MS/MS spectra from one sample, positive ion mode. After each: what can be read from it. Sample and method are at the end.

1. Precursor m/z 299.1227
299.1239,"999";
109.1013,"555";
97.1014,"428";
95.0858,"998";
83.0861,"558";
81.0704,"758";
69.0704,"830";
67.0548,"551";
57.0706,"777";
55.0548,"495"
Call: Fragments with one fitting formula: 109.1013 C8H13+, 97.1014 C7H13+, 95.0858 C7H11+, 83.0861 C6H11+, 81.0704 C6H9+, 69.0704 C5H9+, 67.0548 C5H7+, 57.0706 C4H9+, 55.0548 C4H7+. Formula candidates: C13H19N2O6+ 0.11. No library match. RT 167 s.

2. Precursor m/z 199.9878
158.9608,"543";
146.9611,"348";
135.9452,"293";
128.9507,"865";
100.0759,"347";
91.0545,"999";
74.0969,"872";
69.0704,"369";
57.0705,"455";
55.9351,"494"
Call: Likely iron adduct ion: FeC5H8N2O3+. RT 167 s.

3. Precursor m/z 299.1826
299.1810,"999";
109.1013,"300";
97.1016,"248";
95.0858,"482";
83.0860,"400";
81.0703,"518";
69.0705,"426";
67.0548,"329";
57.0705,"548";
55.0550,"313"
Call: Fragments with one fitting formula: 109.1013 C8H13+, 97.1016 C7H13+, 95.0858 C7H11+, 83.0860 C6H11+, 81.0703 C6H9+, 69.0705 C5H9+, 67.0548 C5H7+, 57.0705 C4H9+, 55.0550 C4H7+. Formula candidates: C20H27S+ 0.37. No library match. RT 167 s.

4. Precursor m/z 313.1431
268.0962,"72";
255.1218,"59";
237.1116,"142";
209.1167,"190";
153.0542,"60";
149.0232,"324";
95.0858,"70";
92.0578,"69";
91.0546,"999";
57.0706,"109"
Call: Likely Benzyl butyl phthalate, CCCCOC(=O)c1ccccc1C(=O)OCc1ccccc1 or a close isomer (C19H20O4, [M+H]+). Likely class: Benzene and substituted derivatives. RT 169 s.
Peak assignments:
- 57.0706 C4H9+
- 91.0546 C7H7+
- 95.0858 C7H11+
- 149.0232 C8H5O3+
- 153.0542 C8H9O3+
- 209.1167 C12H17O3+
- 237.1116 C13H17O4+ (loss of C6H4)
Ranked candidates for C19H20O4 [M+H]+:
- Benzyl butyl phthalate, CCCCOC(=O)c1ccccc1C(=O)OCc1ccccc1 0.43
- other 0.57

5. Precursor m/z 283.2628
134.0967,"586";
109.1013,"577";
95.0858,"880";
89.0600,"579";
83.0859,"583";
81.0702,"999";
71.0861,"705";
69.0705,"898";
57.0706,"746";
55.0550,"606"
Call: C18H35O2+; most likely C18H34O2 as [M+H]+. No structure assigned. Likely class: Fatty Acyls. RT 170 s.
Peak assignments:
- 55.0550 C4H7+
- 57.0706 C4H9+
- 69.0705 C5H9+
- 71.0861 C5H11+
- 81.0702 C6H9+
- 83.0859 C6H11+
- 95.0858 C7H11+
- 109.1013 C8H13+

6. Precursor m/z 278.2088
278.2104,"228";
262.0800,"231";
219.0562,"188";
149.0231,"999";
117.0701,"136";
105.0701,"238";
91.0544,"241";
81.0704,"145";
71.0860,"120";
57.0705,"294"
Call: Fragments with one fitting formula: 81.0704 C6H9+, 71.0860 C5H11+, 57.0705 C4H9+. No formula scored well. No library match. RT 171 s.

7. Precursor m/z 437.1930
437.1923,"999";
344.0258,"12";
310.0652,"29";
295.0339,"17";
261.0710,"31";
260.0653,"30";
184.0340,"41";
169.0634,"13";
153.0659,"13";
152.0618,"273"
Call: No formula scored well. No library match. RT 172 s.

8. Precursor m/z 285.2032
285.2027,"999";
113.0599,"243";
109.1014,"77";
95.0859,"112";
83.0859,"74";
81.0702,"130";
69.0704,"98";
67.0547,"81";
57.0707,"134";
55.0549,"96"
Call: Fragments with one fitting formula: 83.0859 C6H11+, 81.0702 C6H9+, 69.0704 C5H9+, 67.0547 C5H7+, 55.0549 C4H7+. No formula scored well. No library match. RT 172 s.

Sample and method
Mass spectrometer: Q Exactive Plus
Run type: pooled QC
Method: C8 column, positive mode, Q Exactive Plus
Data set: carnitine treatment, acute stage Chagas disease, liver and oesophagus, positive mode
